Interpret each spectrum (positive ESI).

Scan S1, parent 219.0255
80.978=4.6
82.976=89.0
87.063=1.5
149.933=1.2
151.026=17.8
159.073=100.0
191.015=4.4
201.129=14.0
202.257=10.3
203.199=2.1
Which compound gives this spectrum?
Likely inorganic or metal-containing ion. This scan alone may not settle the call. (p = 0.76). Retention 1.8 min.

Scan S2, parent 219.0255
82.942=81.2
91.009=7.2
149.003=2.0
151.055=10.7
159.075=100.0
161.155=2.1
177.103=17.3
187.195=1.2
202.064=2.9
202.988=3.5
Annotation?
Likely inorganic or metal-containing ion. This scan alone may not settle the call. (p = 0.76). Retention 1.8 min.

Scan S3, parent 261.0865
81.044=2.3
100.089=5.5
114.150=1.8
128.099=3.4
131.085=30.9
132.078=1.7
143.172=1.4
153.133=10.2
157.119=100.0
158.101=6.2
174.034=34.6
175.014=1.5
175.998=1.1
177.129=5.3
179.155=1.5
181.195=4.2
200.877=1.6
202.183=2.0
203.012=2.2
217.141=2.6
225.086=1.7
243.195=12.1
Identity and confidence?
The ion is C8H18N2NaO4S+. This scan alone may not settle the call. Retention 1.9 min.

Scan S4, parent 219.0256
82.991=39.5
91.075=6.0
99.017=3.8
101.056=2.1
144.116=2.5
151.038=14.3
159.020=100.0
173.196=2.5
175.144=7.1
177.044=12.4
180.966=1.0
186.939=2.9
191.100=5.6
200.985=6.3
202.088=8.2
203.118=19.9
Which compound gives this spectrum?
Likely inorganic or metal-containing ion. This scan alone may not settle the call. (p = 0.78). Retention 1.9 min.

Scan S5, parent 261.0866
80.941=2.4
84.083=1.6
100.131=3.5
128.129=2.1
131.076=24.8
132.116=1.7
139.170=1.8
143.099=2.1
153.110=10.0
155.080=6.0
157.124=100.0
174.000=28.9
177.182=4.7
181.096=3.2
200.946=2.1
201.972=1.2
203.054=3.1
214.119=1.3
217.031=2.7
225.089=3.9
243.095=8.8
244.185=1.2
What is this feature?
The ion is C8H18N2NaO4S+. This scan alone may not settle the call. Some main peaks are unassigned, so the spectrum may be mixed. Retention 1.9 min.

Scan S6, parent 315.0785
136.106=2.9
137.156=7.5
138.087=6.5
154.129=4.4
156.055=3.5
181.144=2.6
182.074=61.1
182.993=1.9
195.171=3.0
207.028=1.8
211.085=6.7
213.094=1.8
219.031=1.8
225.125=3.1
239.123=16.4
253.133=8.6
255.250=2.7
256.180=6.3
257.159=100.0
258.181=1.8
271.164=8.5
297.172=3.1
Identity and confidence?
Ion formula probably C10H16N2NaO8+. This scan alone may not settle the call. Some main peaks are unassigned, so the spectrum may be mixed. Retention 1.9 min.

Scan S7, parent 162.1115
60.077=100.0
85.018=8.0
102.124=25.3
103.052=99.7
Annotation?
Ion formula probably C7H16NO3+. This scan alone may not settle the call. Some main peaks are unassigned, so the spectrum may be mixed. Retention 1.9 min.

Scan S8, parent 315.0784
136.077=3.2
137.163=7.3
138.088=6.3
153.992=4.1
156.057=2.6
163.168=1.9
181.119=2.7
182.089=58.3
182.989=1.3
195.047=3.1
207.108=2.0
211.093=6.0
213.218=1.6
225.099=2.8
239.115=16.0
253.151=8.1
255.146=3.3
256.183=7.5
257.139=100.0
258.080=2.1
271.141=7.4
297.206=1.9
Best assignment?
Ion formula probably C10H16N2NaO8+. This scan alone may not settle the call. Some main peaks are unassigned, so the spectrum may be mixed. Retention 1.9 min.

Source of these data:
Organism: Homo sapiens
Mass spectrometer: LTQ Orbitrap Velos (Thermo Scientific)
Study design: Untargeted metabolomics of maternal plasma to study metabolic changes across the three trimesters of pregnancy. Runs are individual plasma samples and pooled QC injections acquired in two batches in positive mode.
Sample: material: maternal plasma
Data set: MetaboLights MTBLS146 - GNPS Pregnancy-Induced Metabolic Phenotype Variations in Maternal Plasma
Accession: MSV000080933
